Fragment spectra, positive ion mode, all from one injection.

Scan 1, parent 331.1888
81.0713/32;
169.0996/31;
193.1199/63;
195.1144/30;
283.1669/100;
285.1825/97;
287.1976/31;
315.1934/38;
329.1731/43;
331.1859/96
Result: Ion C20H27O4+, likely [M+H]+ of C20H26O4; structure open. (p = 0.85). Observed at 5.1 min.
Fragment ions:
81.0713 = C6H9+
169.0996 = C13H13+
193.1199 = C12H17O2+
195.1144 = C15H15+
283.1669 = C19H23O2+
285.1825 = C19H25O2+
287.1976 = C19H27O2+
331.1859 = C20H27O4+ precursor

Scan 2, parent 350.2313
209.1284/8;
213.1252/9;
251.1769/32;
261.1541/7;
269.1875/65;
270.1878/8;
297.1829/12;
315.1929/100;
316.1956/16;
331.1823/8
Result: [M+NH4]+ of C20H28O4; a weak lead is CC(C)(O)c1ccc2c(c1)C(O)CC1C(C)(C(=O)O)CCCC21C or something close to it. (p = 0.61). Observed at 5.1 min.
Fragment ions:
251.1769 = C19H23+
269.1875 = C19H25O+
297.1829 = C20H25O2+
315.1929 = C20H27O3+
Possible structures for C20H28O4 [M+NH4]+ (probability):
CC(C)(O)c1ccc2c(c1)C(O)CC1C(C)(C(=O)O)CCCC21C (0.26)
CC(CO)c1ccc2c(c1)C(O)CC1C(C)(C(=O)O)CCCC21C (0.12)
1beta,7beta-Dihydroxydehydroabietic acid, CC(C)c1ccc2c(c1)C(O)CC1C(C)(C(=O)O)CCC(O)C21C (0.05)
CC(C)(O)c1ccc2c(c1)CCC1C(C)(C(=O)O)CCC(O)C21C (0.03)
CC(O)(CO)c1ccc2c(c1)CCC1C(C)(C(=O)O)CCCC21C (0.03)
not listed (0.51)

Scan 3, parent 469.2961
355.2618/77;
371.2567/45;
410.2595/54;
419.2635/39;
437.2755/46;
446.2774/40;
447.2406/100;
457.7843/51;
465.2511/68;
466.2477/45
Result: No formula scored well. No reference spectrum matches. Observed at 5.1 min.

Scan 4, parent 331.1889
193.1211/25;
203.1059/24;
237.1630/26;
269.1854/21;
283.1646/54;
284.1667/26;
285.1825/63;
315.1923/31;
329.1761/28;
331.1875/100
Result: Ion formula C20H27O4+; adduct and structure open. Observed at 5.1 min.

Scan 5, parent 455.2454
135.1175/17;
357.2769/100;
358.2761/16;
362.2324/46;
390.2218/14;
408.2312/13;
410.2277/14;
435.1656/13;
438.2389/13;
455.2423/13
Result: Mass differences fit CH3NO to 410.2277. Small ions: 135.1175 C10H15+. No formula scored well. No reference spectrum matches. Observed at 5.1 min.

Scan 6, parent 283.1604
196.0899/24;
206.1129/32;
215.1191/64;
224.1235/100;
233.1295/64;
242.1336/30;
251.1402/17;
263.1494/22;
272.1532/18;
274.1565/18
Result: Ion formula probably C12H24N2NaO4+. This scan alone may not settle the call. Much of the strong signal is not assigned to this ion. Observed at 5.1 min.

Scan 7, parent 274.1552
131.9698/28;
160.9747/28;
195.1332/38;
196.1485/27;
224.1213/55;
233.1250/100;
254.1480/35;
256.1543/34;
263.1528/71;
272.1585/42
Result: Mass differences fit HF to 254.1480. No formula scored well. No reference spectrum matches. Observed at 5.1 min.

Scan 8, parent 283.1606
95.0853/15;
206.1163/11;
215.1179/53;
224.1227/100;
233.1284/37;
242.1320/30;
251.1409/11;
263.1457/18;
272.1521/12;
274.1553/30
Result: Ion formula probably C12H24N2NaO4+. This scan alone may not settle the call. Much of the strong signal is not assigned to this ion. Observed at 5.2 min.

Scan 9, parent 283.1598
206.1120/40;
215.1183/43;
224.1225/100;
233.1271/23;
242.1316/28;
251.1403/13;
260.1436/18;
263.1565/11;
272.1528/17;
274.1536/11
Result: Ion formula probably C12H24N2NaO4+. This scan alone may not settle the call. Much of the strong signal is not assigned to this ion. Observed at 5.2 min.

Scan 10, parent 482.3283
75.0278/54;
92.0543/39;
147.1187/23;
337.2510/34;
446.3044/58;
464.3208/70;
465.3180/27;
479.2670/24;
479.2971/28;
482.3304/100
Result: Ion formula C27H48NO4S+; adduct and structure open. This scan alone may not settle the call. Observed at 5.2 min.

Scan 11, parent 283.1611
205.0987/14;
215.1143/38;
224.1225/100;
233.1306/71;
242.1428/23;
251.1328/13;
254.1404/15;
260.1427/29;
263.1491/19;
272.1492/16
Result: Ion formula probably C12H24N2NaO4+. This scan alone may not settle the call. Much of the strong signal is not assigned to this ion. Observed at 5.2 min.

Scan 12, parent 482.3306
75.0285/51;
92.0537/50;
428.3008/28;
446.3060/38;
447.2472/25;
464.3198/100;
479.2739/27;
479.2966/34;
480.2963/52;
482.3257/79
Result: Ion formula C27H48NO4S+; adduct and structure open. This scan alone may not settle the call. Observed at 5.2 min.

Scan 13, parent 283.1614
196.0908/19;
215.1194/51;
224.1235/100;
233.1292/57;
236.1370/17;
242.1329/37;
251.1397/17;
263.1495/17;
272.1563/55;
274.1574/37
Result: Ion formula probably C12H24N2NaO4+. This scan alone may not settle the call. Much of the strong signal is not assigned to this ion. Observed at 5.2 min.

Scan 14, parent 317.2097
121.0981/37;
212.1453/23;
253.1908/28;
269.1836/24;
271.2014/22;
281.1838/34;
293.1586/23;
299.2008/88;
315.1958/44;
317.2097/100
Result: Ion formula C20H29O3+; adduct and structure open. Observed at 5.2 min.

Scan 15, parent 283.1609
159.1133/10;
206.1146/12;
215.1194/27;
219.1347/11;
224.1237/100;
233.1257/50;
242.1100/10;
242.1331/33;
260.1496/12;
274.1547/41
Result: Ion formula probably C12H24N2NaO4+. This scan alone may not settle the call. (p = 0.83). Observed at 5.2 min.
Fragment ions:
206.1146 = C10H17NNaO2+
224.1237 = C10H19NNaO3+
242.1331 = C10H21NNaO4+

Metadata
Source: Mus musculus
MS platform: maXis
Run details: extract: ethanol-water (9:1); method: reverse phase C18, ESI positive, maXis Impact HD; antibiotics: none; time: 5 months; health: FVB, NASH driven HCC, no IgA; strain: FVB; genotype: Iga knockout; material: feces; treatment: high-fat diet
Data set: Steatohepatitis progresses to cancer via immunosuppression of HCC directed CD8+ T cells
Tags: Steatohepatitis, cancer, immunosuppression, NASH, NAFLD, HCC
